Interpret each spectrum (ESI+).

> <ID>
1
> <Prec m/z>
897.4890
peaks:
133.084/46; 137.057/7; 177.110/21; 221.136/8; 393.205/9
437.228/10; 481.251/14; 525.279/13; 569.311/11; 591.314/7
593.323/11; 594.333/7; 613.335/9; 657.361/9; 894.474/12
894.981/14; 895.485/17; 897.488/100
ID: Not annotated. RT = 5.4 min

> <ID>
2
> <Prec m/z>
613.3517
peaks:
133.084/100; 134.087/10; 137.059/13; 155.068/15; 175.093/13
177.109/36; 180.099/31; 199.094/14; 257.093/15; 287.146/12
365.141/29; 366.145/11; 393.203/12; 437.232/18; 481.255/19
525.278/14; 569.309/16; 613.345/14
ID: Unknown. RT = 5.5 min

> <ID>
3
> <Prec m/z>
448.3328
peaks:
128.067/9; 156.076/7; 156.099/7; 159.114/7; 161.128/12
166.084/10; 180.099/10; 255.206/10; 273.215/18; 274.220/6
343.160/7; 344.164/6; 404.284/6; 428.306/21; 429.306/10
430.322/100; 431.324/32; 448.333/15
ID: Losses from the precursor: H2O to 430.322. Low-mass fragments fit 156.076 C6H10N3O2+. RT = 5.5 min

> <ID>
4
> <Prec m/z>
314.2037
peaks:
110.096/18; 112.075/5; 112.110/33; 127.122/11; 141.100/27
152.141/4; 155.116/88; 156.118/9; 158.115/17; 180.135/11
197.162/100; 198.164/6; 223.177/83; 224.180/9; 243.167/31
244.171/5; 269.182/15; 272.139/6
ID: Losses from the precursor: CH3NO to 269.182. Low-mass fragments fit 127.122 C7H15N2+, 110.096 C7H12N+. RT = 5.6 min

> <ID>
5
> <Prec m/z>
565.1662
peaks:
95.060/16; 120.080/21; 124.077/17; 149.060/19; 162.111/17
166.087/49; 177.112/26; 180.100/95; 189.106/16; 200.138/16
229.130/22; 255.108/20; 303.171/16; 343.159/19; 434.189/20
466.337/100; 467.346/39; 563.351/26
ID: Low-mass fragments fit 120.080 C8H10N+, 95.060 C5H7N2+. Possible markers: 120.080 (phenylalanine immonium). RT = 5.6 min

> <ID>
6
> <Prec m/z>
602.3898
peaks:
116.070/8 <C5H10NO2+>; 180.100/23; 199.179/40; 227.175/50 <C12H23N2O2+>; 229.152/7
257.161/11 <C11H21N4O3+>; 263.137/100 <C14H19N2O3+>; 264.140/21; 297.127/7 <C22H17O+>; 301.149/6 <C12H21N4O5+>
313.114/9 <C12H17N4O6+>; 315.134/7 <C17H19N2O4+>; 376.219/13 <C15H30N5O6+>; 418.208/6 <C20H28N5O5+>; 462.202/7
464.216/11; 465.222/7; 478.197/7
ID: Tentative composition C32H52N5O6+. RT = 5.6 min

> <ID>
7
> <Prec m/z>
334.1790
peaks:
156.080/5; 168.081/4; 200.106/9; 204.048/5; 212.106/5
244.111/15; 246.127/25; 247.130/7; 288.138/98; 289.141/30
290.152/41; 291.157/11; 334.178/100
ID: Losses from the precursor: C2H6O to 288.138. Low-mass fragments fit 156.080 C11H10N+. RT = 5.6 min

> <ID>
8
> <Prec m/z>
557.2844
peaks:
102.070/14; 129.102/13 <C6H13N2O+>; 133.086/15; 145.028/24 <C9H5O2+>; 166.087/23 <C9H12NO2+>
175.038/43 <C10H7O3+>; 177.053/88 <C10H9O3+>; 180.101/41 <C10H14NO2+>; 186.126/11; 199.107/13 <C9H15N2O3+>
203.067/12; 206.077/11; 217.086/27 <C13H13O3+>; 235.095/100 <C13H15O4+>; 236.099/11
301.158/12 <C22H21O+>; 343.160/16 <C16H25NO7+•>; 555.309/12
ID: C30H41N2O8+; most likely C30H40N2O8 as [M+H]+. No structure assigned. A better scan would help confirm this. RT = 5.7 min.
Chance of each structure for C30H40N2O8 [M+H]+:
0.14 COc1cc(C=CC(=O)NCCCCNC(=O)C=Cc2ccc(OCCCO)c(OC)c2)ccc1OCCCO (in silico)
0.86 other

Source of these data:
Organisms in the study include: Homo sapiens, Rattus norvegicus
Instrument: maXis
Preparation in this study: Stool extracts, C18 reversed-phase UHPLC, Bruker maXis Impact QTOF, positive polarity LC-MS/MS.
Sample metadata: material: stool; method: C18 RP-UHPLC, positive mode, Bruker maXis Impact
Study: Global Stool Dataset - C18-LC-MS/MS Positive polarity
